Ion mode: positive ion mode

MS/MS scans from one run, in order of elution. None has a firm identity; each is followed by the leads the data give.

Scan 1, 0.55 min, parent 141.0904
mass_to_charge 79.0543; ab 54; label C6H7+ / mass_to_charge 81.0694; ab 84; label C6H9+ / mass_to_charge 94.0648; ab 34 / mass_to_charge 95.0342; ab 41 / mass_to_charge 95.0491; ab 90; label C6H7O+ / mass_to_charge 95.0838; ab 41 / mass_to_charge 96.9925; ab 49 / mass_to_charge 97.0637; ab 1000; label C6H9O+ / mass_to_charge 99.9377; ab 69 / mass_to_charge 113.0562; ab 49 / mass_to_charge 114.0914; ab 34 / mass_to_charge 114.9861; ab 52 / mass_to_charge 115.0058; ab 47 / mass_to_charge 122.0559; ab 49 / mass_to_charge 123.0267; ab 60 / mass_to_charge 123.0441; ab 49 / mass_to_charge 123.0774; ab 52 / mass_to_charge 124.0378; ab 79 / mass_to_charge 126.0234; ab 144 / mass_to_charge 127.0334; ab 69 / mass_to_charge 141.0920; ab 854; label C8H13O2+ (precursor)
What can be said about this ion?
The ion is C8H13O2+. A better scan would help confirm this.

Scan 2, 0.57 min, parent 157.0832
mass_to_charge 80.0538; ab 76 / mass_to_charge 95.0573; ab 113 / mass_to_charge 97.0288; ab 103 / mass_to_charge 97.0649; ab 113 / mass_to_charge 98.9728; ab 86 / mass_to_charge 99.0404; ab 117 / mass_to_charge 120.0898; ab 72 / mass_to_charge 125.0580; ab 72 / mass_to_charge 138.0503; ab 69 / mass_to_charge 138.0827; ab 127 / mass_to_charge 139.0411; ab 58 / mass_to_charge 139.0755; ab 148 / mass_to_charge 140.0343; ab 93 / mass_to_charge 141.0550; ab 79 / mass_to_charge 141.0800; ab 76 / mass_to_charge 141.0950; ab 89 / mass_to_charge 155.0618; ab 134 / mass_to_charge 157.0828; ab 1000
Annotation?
Tentative composition C6H14NaO3+. This ion alone may not settle the call.

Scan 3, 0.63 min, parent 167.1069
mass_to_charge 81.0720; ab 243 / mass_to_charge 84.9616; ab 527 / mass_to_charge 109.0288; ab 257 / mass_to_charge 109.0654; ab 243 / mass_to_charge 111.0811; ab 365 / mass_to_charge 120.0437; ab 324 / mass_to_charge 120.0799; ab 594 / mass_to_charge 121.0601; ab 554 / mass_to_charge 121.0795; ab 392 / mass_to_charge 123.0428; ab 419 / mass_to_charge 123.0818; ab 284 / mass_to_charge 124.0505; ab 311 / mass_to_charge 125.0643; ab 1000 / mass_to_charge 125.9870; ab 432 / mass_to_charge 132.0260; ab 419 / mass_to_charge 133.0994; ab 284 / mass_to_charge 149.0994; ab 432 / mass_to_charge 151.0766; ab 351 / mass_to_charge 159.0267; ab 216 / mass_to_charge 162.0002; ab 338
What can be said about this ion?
Low-mass fragments fit 124.0505 C5H6N3O+, 109.0288 C6H5O2+.

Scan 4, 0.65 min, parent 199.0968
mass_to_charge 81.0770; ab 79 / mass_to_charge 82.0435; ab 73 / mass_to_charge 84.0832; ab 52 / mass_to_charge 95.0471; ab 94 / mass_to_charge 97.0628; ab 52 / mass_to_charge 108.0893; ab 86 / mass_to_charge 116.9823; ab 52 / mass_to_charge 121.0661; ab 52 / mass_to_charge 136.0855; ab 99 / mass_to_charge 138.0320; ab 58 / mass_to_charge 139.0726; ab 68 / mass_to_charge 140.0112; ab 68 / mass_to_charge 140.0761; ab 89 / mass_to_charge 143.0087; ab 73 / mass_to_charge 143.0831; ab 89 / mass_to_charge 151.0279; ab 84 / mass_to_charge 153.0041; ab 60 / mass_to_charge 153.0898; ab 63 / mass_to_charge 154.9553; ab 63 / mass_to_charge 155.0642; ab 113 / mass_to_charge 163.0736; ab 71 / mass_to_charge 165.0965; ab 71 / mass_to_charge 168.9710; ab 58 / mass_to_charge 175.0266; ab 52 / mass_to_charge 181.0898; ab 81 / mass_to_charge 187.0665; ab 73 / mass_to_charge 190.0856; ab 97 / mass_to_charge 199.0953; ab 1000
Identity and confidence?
Tentative composition C10H15O4+. A better scan would help confirm this.

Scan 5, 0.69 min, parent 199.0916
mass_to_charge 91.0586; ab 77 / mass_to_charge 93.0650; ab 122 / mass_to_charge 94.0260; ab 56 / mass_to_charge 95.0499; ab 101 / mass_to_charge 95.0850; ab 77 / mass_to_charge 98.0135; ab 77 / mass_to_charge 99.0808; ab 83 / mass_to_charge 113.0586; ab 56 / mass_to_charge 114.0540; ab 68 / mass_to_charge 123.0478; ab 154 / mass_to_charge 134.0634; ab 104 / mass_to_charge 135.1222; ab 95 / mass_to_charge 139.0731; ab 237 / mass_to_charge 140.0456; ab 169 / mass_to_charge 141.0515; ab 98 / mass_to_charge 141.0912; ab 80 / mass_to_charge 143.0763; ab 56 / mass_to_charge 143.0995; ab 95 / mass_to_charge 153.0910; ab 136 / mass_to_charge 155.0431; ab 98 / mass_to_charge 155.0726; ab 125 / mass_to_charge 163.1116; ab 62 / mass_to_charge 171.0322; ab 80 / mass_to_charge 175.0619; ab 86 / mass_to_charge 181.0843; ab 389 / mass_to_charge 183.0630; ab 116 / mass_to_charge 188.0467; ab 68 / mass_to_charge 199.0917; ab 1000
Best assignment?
Low-mass fragments fit 99.0808 C6H11O+.

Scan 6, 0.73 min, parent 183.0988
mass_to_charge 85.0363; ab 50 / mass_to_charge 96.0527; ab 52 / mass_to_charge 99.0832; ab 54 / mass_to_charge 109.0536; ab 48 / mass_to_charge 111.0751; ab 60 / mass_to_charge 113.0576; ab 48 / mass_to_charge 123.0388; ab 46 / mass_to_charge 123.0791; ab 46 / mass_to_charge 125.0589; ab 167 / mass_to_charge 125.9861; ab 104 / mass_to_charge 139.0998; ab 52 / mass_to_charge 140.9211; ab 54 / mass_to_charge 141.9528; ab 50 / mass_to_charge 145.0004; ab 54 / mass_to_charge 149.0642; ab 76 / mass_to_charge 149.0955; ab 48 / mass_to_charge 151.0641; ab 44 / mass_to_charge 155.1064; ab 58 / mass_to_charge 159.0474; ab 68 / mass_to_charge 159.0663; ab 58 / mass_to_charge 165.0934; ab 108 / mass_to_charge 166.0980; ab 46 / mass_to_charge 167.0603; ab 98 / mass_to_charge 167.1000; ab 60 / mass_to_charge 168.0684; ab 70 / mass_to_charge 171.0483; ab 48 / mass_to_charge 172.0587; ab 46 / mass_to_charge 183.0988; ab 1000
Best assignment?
Reads as inorganic or metal-containing ion. A better scan would help confirm this.

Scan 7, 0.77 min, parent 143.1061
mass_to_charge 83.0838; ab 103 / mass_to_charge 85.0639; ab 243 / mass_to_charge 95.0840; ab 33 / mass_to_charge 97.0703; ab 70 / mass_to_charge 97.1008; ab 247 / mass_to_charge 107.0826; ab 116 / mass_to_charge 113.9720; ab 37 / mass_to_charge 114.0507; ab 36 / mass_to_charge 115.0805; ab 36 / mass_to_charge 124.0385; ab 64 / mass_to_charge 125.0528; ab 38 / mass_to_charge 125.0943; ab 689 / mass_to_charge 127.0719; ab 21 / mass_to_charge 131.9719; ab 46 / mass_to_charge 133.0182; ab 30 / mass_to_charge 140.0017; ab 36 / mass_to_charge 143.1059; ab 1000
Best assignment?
The ion is C8H15O2+. A better scan would help confirm this.

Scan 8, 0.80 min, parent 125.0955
mass_to_charge 81.0705; ab 36; label C6H9+ / mass_to_charge 83.0483; ab 56; label C5H7O+ / mass_to_charge 95.0520; ab 49 / mass_to_charge 96.0429; ab 33 / mass_to_charge 97.0650; ab 73; label C6H9O+ / mass_to_charge 107.0493; ab 29 / mass_to_charge 107.0849; ab 156; label C8H11+ / mass_to_charge 108.0879; ab 61 / mass_to_charge 112.0288; ab 49 / mass_to_charge 122.0247; ab 30 / mass_to_charge 125.0954; ab 1000; label C8H13O+ (precursor)
Best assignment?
Tentative composition C8H13O+. A better scan would help confirm this.
Candidates for C8H12O [M+H]+, with the chance of each: 2,4-dimethylcyclohex-2-en-1-one, CC1=CC(C)CCC1=O, p=0.09; 3,4-dimethylcyclohex-2-en-1-one, CC1=CC(=O)CCC1C, p=0.06; 1-(5-methylcyclopenten-1-yl)ethanone, CC(=O)C1=CCCC1C, p=0.03; 2,3-Dimethyl-2-cyclohexen-1-one, CC1=C(C)C(=O)CCC1, p=0.03; not listed, p=0.79

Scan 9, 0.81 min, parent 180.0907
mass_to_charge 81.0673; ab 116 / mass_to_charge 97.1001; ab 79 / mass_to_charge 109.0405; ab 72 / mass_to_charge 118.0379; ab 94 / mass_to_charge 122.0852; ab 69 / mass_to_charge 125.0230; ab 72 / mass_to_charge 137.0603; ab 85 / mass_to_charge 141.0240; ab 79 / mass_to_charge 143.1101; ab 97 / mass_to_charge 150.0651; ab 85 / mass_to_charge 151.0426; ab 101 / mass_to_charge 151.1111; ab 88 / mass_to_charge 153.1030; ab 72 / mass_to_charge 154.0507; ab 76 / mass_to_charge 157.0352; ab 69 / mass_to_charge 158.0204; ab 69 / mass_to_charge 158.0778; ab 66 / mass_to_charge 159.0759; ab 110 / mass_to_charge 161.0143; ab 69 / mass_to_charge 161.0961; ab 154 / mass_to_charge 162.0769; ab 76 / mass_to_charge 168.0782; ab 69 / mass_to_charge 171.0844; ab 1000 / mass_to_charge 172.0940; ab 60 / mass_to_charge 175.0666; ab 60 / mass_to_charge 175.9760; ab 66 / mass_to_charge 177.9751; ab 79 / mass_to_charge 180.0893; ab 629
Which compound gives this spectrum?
Unassigned.

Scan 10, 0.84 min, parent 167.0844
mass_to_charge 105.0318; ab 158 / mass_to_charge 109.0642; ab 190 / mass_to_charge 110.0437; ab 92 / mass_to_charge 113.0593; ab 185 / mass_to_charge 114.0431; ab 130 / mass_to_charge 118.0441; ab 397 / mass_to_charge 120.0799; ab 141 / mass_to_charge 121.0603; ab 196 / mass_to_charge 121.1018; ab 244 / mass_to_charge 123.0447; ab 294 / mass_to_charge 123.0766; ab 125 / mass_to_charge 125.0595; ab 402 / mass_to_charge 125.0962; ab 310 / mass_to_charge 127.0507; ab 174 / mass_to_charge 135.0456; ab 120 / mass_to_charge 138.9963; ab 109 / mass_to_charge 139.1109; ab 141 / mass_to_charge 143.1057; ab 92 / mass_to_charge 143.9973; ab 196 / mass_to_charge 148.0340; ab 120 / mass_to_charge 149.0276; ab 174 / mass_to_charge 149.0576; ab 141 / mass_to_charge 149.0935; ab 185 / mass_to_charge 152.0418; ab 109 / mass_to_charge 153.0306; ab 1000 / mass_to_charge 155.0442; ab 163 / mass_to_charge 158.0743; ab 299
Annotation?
Unknown.

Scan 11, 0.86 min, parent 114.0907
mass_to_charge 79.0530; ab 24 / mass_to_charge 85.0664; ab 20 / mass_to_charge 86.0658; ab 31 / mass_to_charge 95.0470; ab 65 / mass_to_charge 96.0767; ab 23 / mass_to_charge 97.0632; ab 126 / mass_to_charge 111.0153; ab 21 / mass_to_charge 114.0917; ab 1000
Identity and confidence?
The ion is C6H12NO+. A better scan would help confirm this.

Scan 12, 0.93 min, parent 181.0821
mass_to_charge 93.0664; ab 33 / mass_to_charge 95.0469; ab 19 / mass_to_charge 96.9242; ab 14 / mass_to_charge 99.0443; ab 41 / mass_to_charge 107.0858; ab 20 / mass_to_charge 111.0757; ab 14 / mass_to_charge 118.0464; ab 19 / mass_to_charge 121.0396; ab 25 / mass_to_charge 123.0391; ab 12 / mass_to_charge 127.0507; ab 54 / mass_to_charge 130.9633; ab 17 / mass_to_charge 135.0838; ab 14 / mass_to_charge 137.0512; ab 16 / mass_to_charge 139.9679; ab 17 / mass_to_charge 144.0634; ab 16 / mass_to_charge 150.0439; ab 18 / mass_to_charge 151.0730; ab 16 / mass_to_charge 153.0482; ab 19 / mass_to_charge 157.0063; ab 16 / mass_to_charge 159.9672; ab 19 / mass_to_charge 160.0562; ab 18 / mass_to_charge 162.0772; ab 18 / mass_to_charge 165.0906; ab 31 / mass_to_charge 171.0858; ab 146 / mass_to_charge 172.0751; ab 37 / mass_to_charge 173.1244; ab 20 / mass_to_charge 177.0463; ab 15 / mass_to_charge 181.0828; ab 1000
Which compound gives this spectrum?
Neutral losses: 3 H2O to 127.0507. Low-mass fragments fit 99.0443 C5H7O2+.

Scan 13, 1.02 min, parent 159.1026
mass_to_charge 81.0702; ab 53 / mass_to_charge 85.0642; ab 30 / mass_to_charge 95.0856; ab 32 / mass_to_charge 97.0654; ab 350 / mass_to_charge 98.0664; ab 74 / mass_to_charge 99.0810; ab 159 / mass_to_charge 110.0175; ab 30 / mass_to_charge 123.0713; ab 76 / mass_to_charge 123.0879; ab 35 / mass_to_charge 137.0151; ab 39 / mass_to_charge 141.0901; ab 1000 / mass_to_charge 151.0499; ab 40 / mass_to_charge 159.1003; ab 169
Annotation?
Neutral losses: C2H4O2 to 99.0810. Low-mass fragments fit 97.0654 C6H9O+, 81.0702 C6H9+.

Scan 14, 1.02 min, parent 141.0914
mass_to_charge 79.0533; ab 51; label C6H7+ / mass_to_charge 81.0677; ab 67 / mass_to_charge 95.0877; ab 46 / mass_to_charge 97.0640; ab 1000; label C6H9O+ / mass_to_charge 98.8622; ab 51 / mass_to_charge 99.0177; ab 94 / mass_to_charge 112.0442; ab 73 / mass_to_charge 113.0977; ab 191 / mass_to_charge 117.0388; ab 94 / mass_to_charge 122.0613; ab 65 / mass_to_charge 123.0427; ab 59 / mass_to_charge 123.0792; ab 218 / mass_to_charge 124.9936; ab 86 / mass_to_charge 126.0270; ab 89 / mass_to_charge 126.0409; ab 185 / mass_to_charge 127.0465; ab 121 / mass_to_charge 131.9766; ab 73 / mass_to_charge 134.0127; ab 62 / mass_to_charge 137.9451; ab 46 / mass_to_charge 138.0422; ab 91 / mass_to_charge 141.0909; ab 365; label C8H13O2+ (precursor)
Which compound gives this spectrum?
The ion is C8H13O2+. A better scan would help confirm this.

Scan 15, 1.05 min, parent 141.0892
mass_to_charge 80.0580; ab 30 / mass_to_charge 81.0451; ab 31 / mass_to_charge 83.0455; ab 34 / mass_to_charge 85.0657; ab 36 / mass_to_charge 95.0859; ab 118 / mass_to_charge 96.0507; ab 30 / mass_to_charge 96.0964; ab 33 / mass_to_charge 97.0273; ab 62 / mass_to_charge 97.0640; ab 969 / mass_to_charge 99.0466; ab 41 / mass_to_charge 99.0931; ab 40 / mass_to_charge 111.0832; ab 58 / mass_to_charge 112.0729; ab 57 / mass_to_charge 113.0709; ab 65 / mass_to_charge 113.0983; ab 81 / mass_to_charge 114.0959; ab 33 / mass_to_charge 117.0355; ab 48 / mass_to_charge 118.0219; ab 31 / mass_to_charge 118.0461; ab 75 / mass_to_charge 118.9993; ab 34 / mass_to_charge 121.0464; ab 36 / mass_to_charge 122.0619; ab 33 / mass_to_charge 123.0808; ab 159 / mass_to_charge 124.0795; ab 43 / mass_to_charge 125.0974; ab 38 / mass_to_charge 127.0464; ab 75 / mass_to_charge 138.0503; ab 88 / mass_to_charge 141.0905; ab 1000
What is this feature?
Low-mass fragments fit 113.0709 C5H9N2O+.

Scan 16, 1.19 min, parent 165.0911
mass_to_charge 84.9568; ab 92 / mass_to_charge 85.0653; ab 79; label C5H9O+ / mass_to_charge 100.9913; ab 66 / mass_to_charge 109.0654; ab 60; label C7H9O+ / mass_to_charge 113.0603; ab 82; label C6H9O2+ / mass_to_charge 121.1034; ab 108 / mass_to_charge 123.0804; ab 1000; label C8H11O+ / mass_to_charge 123.1154; ab 60 / mass_to_charge 138.0518; ab 54 / mass_to_charge 142.9971; ab 57 / mass_to_charge 146.9969; ab 60 / mass_to_charge 147.0828; ab 104 / mass_to_charge 148.1113; ab 301 / mass_to_charge 165.0915; ab 279; label C10H13O2+ (precursor)
Best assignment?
Ion C10H13O2+, likely [M+H]+ of C10H12O2; structure open. A better scan would help confirm this.

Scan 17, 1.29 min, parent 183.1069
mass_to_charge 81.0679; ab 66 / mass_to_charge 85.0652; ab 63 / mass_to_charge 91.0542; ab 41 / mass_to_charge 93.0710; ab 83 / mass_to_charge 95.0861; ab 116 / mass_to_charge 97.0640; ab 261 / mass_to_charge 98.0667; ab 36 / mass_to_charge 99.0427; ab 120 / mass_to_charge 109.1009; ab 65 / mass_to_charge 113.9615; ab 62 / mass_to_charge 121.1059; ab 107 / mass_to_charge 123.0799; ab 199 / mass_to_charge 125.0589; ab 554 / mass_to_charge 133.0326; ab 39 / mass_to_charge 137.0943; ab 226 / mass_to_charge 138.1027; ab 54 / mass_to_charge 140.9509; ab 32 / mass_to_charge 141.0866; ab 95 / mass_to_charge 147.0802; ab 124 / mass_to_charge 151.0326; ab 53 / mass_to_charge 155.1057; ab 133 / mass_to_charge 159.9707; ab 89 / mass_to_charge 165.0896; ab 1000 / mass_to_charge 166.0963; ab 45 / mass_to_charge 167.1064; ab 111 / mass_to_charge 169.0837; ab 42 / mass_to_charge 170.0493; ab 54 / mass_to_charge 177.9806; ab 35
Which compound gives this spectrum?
Low-mass fragments fit 109.1009 C8H13+.

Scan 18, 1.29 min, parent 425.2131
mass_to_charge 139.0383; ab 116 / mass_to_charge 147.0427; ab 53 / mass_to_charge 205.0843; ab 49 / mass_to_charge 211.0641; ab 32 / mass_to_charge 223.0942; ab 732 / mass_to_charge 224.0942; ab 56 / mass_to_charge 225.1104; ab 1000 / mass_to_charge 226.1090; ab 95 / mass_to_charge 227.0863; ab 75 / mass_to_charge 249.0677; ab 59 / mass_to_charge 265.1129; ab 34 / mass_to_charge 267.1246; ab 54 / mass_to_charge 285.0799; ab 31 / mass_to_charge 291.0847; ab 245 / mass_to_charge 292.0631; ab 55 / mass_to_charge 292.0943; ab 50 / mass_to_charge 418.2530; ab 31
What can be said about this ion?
Tentative composition C20H34NaO8+. A better scan would help confirm this.

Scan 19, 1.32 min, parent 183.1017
mass_to_charge 79.0539; ab 21; label C6H7+ / mass_to_charge 93.0697; ab 51; label C7H9+ / mass_to_charge 95.0844; ab 23; label C7H11+ / mass_to_charge 97.9674; ab 15 / mass_to_charge 109.1038; ab 24 / mass_to_charge 111.0787; ab 14 / mass_to_charge 112.0462; ab 14 / mass_to_charge 119.0889; ab 13 / mass_to_charge 123.0801; ab 131; label C8H11O+ / mass_to_charge 125.0598; ab 216; label C7H9O2+ / mass_to_charge 127.0736; ab 49 / mass_to_charge 137.0675; ab 18 / mass_to_charge 137.0956; ab 93; label C9H13O+ / mass_to_charge 141.0879; ab 25 / mass_to_charge 141.9564; ab 50 / mass_to_charge 147.0820; ab 30 / mass_to_charge 147.1116; ab 15 / mass_to_charge 155.1078; ab 98 / mass_to_charge 165.0562; ab 30 / mass_to_charge 165.0902; ab 386; label C10H13O2+ / mass_to_charge 166.0592; ab 13 / mass_to_charge 166.0881; ab 20 / mass_to_charge 167.1084; ab 17 / mass_to_charge 168.0868; ab 13 / mass_to_charge 170.0604; ab 16 / mass_to_charge 174.0556; ab 20 / mass_to_charge 180.0406; ab 15 / mass_to_charge 183.1004; ab 1000; label C10H15O3+ (precursor)
What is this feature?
Ion C10H15O3+, likely [M+H]+ of C10H14O3; structure open. A better scan would help confirm this.
